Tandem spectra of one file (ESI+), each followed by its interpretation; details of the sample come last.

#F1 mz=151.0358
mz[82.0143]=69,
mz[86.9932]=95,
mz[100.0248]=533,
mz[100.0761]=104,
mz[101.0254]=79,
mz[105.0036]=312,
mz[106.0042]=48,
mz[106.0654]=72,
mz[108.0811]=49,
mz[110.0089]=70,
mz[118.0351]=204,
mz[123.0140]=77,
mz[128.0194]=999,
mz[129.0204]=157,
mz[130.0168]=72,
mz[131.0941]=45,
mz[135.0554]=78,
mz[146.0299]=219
Reads as magnesium adduct ion (MgC5H7N2O2+). Estimated probability 0.79. Retention time: 19 s.

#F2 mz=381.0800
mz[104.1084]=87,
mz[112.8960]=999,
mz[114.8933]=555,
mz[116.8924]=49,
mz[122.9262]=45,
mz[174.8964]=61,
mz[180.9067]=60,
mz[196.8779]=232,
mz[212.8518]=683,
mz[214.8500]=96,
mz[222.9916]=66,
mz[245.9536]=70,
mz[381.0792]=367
Reads as inorganic or metal-containing ion. Estimated probability 0.80. Retention time: 19 s.

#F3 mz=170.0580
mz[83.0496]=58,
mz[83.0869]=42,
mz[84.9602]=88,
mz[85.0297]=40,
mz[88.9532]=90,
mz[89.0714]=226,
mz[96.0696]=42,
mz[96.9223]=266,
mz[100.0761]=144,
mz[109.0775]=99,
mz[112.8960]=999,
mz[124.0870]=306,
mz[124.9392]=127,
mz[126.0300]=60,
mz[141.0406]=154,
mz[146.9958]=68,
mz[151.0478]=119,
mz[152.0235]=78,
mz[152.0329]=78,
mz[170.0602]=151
Tentative composition C9H9NNaO+. This ion alone may not settle the call. Some main peaks are unassigned, so the spectrum may be mixed. Retention time: 20 s.

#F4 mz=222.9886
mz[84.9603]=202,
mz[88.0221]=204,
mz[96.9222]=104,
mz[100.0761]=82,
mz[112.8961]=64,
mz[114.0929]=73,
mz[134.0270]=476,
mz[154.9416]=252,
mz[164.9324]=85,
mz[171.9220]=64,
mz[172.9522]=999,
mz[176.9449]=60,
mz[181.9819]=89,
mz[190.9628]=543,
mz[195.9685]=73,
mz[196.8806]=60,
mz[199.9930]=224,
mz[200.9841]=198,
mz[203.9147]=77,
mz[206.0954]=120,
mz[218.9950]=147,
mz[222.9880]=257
Reads as inorganic or metal-containing ion. Estimated probability 0.80. Retention time: 20 s.

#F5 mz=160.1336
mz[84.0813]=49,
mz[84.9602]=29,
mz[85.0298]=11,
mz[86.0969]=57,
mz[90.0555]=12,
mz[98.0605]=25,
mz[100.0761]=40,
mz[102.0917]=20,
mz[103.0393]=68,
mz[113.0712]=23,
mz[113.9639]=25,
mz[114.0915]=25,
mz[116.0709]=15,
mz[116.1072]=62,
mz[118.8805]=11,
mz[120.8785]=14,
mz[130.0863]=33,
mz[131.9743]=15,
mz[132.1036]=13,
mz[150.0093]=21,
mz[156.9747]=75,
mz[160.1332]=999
Ion formula C8H18NO2+; adduct and structure open. Estimated probability 0.99. Retention time: 21 s.
Assigned peaks: 84.0813 C5H10N+ loss of C3H8O2; 85.0298 C4H5O2+ loss of C4H13N; 86.0969 C5H12N+ loss of C3H6O2; 90.0555 C3H8NO2+ loss of C5H10; 98.0605 C5H8NO+ loss of C3H10O; 100.0761 C5H10NO+ loss of C3H8O; 102.0917 C5H12NO+ loss of C3H6O; 114.0915 C6H12NO+ loss of C2H6O; 116.0709 C5H10NO2+ loss of C3H8; 116.1072 C6H14NO+ loss of C2H4O; 130.0863 C6H12NO2+ loss of C2H6; 132.1036 C6H14NO2+ loss of C2H4; 160.1332 precursor

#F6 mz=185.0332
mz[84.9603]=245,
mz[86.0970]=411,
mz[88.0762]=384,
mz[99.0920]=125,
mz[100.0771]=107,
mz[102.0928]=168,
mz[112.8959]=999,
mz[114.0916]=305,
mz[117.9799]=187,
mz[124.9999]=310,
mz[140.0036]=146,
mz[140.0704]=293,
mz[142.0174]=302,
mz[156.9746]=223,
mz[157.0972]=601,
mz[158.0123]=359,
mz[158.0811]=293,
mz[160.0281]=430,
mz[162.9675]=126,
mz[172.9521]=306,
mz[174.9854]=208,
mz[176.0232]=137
No formula scored well. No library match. Retention time: 21 s.

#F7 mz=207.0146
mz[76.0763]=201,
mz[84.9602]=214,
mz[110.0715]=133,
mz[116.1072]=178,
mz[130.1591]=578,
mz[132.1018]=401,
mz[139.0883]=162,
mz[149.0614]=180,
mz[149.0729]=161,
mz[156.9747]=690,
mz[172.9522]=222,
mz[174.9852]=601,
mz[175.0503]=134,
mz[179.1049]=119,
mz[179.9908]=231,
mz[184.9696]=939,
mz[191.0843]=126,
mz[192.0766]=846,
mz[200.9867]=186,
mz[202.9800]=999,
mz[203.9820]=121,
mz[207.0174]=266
Reads as metal adduct ion. Estimated probability 0.63. Retention time: 21 s.

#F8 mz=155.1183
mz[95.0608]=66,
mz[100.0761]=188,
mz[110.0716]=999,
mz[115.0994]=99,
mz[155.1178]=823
Tentative composition C8H15N2O+. Estimated probability 0.81. Retention time: 21 s.
Assigned peaks: 95.0608 C5H7N2+ loss of C3H8O; 100.0761 C5H10NO+ loss of C3H5N; 155.1178 precursor

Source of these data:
Species: Homo sapiens
Instrument: Q Exactive
Preparation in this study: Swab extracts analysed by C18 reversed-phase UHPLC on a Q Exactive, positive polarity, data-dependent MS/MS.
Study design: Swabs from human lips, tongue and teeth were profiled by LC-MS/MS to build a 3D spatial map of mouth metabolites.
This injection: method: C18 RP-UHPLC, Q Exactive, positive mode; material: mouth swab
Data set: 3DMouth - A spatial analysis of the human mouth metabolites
Tags: Human, Swab, Mouth, Teeth
